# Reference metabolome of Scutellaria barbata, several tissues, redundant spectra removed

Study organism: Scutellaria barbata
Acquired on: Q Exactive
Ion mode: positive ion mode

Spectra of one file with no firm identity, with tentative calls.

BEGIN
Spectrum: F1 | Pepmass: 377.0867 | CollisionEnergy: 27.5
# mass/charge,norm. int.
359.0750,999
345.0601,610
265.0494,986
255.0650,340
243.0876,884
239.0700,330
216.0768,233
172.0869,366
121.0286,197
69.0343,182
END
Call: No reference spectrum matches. Formula: undetermined. Neutral losses: CH4O to 345.0601. Small ions: 172.0869 C10H10N3+.

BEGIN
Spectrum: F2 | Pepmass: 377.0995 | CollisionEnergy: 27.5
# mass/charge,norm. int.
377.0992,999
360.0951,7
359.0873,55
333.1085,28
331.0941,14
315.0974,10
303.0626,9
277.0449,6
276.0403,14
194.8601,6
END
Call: Best ion formula, uncertain: C18H13N6O4+.

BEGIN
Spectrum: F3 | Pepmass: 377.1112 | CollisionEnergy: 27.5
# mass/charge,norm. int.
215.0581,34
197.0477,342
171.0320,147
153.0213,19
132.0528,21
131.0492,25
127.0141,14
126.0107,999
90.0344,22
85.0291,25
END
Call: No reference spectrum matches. Tentative formulas, best first: C14H22N2O8P+, score 0.25; C15H22ClN2O7+, score 0.11. Neutral losses: C6H12O6 to 197.0477.
